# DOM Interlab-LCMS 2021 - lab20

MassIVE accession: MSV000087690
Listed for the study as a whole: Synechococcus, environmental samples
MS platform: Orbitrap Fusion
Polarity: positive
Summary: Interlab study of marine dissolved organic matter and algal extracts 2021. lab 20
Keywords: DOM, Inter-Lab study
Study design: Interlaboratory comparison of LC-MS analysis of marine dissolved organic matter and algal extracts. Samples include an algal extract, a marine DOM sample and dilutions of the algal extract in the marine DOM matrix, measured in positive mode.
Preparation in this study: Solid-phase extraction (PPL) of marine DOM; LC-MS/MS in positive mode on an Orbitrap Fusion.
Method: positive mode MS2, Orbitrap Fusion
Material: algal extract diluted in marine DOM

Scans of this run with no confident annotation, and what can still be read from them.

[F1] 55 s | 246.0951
over 50%:
246.0947 [C10H16NO6+ (precursor)]
10 to 50%:
152.0690 [C8H10NO2+ (loss of C2H6O4)]	200.0896 [C9H14NO4+ (loss of CH2O2)]	210.0739 [C10H12NO4+ (loss of 2 H2O)]
up to 10%:
122.0588 [C7H8NO+ (loss of C3H8O5)]	123.0664	124.0744 [C7H10NO+ (loss of C3H6O5)]	125.0585 [C7H9O2+ (loss of C3H7NO4)]	126.0537 [C6H8NO2+ (loss of C4H8O4)]	128.0692	136.0744 [C8H10NO+ (loss of C2H6O5)]	137.0455	138.0535 [C7H8NO2+ (loss of C3H8O4)]	140.0692 [C7H10NO2+ (loss of C3H6O4)]	144.0640	146.0797 [C6H12NO3+ (loss of C4H4O3)]	150.0534 [C8H8NO2+ (loss of C2H8O4)]	151.0613	153.0529	154.0483 [C7H8NO3+ (loss of C3H8O3)]	154.0845 [C8H12NO2+ (loss of C2H4O4)]	164.0689 [C9H10NO2+ (loss of CH6O4)]	168.0637 [C8H10NO3+ (loss of C2H6O3)]	169.0716	170.0795 [C8H12NO3+ (loss of C2H4O3)]	172.0587 [C7H10NO4+ (loss of C3H6O2)]	177.0051	180.0634 [C9H10NO3+ (loss of CH6O3)]	182.0793 [C9H12NO3+ (loss of CH2O2 + H2O)]	186.0740 [C8H12NO4+ (loss of C2H4O2)]	195.0507	196.0582 [C9H10NO4+ (loss of CH6O2)]	198.0739 [C9H12NO4+ (loss of CH4O2)]	228.0844 [C10H14NO5+ (loss of H2O)]	228.1205	231.0713
-> [M+H]+ of C10H15NO6; best candidate, uncertain: Mycosporine glycine, COC1=C(NCC(=O)O)CC(O)(CO)CC1=O. Class: Carboxylic acids and derivatives. Estimated probability 0.53.
Chance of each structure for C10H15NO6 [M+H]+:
- Mycosporine glycine, COC1=C(NCC(=O)O)CC(O)(CO)CC1=O (53%)
- not listed (47%)

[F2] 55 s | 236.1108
over 50%:
138.0536 [C7H8NO2+ (loss of C2H10O4)]
10 to 50%:
126.0537 [C6H8NO2+ (loss of C3H10O4)]	144.0641 [C6H10NO3+ (loss of C3H8O3)]	168.0638 [C8H10NO3+ (loss of CH8O3)]	186.0742 [C8H12NO4+ (loss of CH6O2)]	204.0845 [C8H14NO5+ (loss of CH4O)]
up to 10%:
127.0377	148.0358	218.1001	236.1105 [C9H18NO6+ (precursor)]
-> Likely Methyl 2-acetamido-2-deoxy-glucopyranoside, COC1OC(CO)C(O)C(O)C1NC(C)=O or a close isomer (C9H17NO6, [M+H]+). Class: Organooxygen compounds. Estimated probability 0.75.

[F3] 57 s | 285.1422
over 50%:
285.1416 [C13H21N2O5+ (precursor)]
10 to 50%:
197.0900 [C9H13N2O3+ (loss of C4H8O2)]	239.1002 [C11H15N2O4+ (loss of C2H6O)]	252.1078 [C12H16N2O4+•]	270.1183 [C12H18N2O5+•]
up to 10%:
138.0536 [C7H8NO2+ (loss of C6H13NO3)]	138.0900	171.0872	177.1005	178.0843	189.1003	191.1159	193.0952 [C10H13N2O2+ (loss of C3H8O3)]	195.1108 [C10H15N2O2+ (loss of C3H6O3)]	206.1030	207.1109	209.1261	217.0947 [C12H13N2O2+ (loss of CH8O3)]	223.1056	224.1133 [C11H16N2O3+•]	225.1210 [C11H17N2O3+ (*N=C1CC(O)(CO)CC(NC=CC)=C1OC)]	226.1289 [C11H18N2O3+•]	231.1108	239.1365 [C12H19N2O3+ (loss of CH2O2)]	249.1207 [C13H17N2O3+ (loss of 2 H2O)]	253.1158 [C12H17N2O4+ (loss of CH4O)]	267.1310 [C13H19N2O4+ (loss of H2O)]
-> [M+H]+ of C13H20N2O5, probably Palythene, CC=CNC1=C(OC)C(=NCC(=O)O)CC(O)(CO)C1. Class: Carboxylic acids and derivatives. Estimated probability 0.76.
Chance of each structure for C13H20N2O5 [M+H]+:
- Palythene, CC=CNC1=C(OC)C(=NCC(=O)O)CC(O)(CO)C1 (76%)
- not listed (24%)

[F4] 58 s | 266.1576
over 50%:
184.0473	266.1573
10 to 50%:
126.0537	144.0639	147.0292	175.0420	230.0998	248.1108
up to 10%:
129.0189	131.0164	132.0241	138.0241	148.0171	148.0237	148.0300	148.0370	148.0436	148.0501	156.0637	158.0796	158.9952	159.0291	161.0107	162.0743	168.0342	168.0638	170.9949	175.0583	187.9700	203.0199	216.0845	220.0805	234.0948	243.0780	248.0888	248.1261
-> Formula: undetermined. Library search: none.

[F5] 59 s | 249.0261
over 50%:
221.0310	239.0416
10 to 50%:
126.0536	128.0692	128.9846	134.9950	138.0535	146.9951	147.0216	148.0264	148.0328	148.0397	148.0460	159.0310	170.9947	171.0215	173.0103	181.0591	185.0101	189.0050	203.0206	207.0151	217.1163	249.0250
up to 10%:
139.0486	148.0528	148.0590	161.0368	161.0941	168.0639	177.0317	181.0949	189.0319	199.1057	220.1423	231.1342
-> Reads as metal adduct ion. Estimated probability 0.52.

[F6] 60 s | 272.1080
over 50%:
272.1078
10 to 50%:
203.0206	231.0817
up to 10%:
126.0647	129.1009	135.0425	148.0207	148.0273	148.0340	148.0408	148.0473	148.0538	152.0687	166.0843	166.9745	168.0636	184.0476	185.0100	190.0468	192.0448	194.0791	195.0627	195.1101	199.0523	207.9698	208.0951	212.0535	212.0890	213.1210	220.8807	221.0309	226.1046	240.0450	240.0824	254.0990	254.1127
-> Best ion formula, uncertain: C10H19NNaO6+. This ion alone may not settle the call.

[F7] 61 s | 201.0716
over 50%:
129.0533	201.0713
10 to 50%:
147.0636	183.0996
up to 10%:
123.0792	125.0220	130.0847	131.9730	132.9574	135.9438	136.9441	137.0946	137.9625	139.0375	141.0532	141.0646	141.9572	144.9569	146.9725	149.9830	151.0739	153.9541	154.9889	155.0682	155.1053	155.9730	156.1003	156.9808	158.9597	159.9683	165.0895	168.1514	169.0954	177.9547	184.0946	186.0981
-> By mass alone: 147.0636 C6H11O4+, 129.0533 C6H9O3+. Formula: undetermined. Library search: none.

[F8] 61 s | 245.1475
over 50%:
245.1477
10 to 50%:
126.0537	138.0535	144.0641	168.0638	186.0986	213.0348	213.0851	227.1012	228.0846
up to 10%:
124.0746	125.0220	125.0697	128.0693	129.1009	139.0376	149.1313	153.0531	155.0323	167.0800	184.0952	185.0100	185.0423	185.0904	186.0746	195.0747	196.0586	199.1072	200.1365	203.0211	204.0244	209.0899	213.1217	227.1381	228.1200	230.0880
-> Best ion formula, uncertain: C11H21N2O4+. A better scan would help confirm this.

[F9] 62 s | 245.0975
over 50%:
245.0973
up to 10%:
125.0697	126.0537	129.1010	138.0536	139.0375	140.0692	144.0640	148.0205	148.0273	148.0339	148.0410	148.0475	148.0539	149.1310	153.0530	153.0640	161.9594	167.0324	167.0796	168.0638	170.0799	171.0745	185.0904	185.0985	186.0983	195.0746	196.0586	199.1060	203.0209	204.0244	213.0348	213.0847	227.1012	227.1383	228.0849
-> By mass alone: 171.0745 C7H11N2O3+, 170.0799 C8H12NO3+, 168.0638 C8H10NO3+, 167.0796 C8H11N2O2+, 153.0640 C7H9N2O2+, 140.0692 C7H10NO2+, 138.0536 C7H8NO2+. Formula: undetermined. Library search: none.

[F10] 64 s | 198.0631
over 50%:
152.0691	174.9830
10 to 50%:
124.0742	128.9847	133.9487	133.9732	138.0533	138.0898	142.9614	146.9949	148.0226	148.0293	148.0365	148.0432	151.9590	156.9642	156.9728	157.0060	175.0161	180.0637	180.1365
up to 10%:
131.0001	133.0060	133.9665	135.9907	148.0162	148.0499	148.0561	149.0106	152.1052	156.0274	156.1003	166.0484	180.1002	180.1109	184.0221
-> By mass alone: 156.0274 C6H6NO4+, 152.0691 C8H10NO2+, 138.0533 C7H8NO2+, 124.0742 C7H10NO+. Formula: undetermined. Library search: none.

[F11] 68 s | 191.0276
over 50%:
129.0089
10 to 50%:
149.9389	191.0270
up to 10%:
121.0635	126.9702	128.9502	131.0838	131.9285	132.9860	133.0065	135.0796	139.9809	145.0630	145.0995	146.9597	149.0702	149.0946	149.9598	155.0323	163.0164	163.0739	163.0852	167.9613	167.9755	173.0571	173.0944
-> Likely calcium adduct ion: CaC5H13NO2S+. Estimated probability 0.51.

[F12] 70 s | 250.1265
over 50%:
138.0536 [C7H8NO2+ (loss of C3H12O4)]
10 to 50%:
126.0537 [C6H8NO2+ (loss of C4H12O4)]	144.0641 [C6H10NO3+ (loss of C4H10O3)]	168.0638 [C8H10NO3+ (loss of C2H10O3)]	186.0742 [C8H12NO4+ (loss of C2H8O2)]	218.1001 [C9H16NO5+ (loss of CH4O)]
up to 10%:
127.0372	128.0690	140.0687 [C7H10NO2+ (loss of C3H10O4)]	156.0998	161.0687	162.0740	163.0774	171.0467	182.0794 [C9H12NO3+ (loss of CH8O3)]	185.0098	185.9253	187.0598	192.0054	200.0895 [C9H14NO4+ (loss of CH6O2)]	202.0647	203.0201	203.9362	204.0993	208.9414	209.0727	218.1361	221.0312	222.0156	226.8943	226.9520	227.0323	232.0943	232.1149 [C10H18NO5+ (loss of H2O)]	232.1301	250.1259 [C10H20NO6+ (precursor)]
-> C10H20NO6+; most likely C10H19NO6 as [M+H]+. No structure assigned. Class: Organooxygen compounds. Estimated probability 0.85.

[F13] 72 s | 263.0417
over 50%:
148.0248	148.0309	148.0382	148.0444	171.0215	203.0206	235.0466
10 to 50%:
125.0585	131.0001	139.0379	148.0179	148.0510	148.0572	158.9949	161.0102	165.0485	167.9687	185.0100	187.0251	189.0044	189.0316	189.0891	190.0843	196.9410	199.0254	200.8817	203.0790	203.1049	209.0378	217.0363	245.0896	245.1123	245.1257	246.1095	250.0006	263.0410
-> Precursor loses CO to 235.0466, CH2O2 to 217.0363, C2H4O2 to 203.0206, C5H8O4 to 131.0001. By mass alone: 139.0379 C7H7O3+, 125.0585 C7H9O2+. Formula: undetermined. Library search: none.

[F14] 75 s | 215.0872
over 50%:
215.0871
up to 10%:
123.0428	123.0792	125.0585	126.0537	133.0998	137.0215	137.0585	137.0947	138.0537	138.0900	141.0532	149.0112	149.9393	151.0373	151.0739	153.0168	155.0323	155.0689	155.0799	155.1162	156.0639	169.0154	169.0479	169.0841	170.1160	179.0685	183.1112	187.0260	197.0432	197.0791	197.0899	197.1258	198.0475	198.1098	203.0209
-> Best ion formula, uncertain: C8H16NaO5+. The call may need more than this one scan.

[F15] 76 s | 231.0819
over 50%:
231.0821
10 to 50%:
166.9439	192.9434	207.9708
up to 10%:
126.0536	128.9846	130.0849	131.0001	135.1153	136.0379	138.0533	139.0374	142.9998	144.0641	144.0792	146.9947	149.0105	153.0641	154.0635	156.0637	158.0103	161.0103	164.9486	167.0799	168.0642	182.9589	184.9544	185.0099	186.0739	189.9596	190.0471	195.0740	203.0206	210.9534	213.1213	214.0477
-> Best ion formula, uncertain: C8H16NaO6+. The call may need more than this one scan.
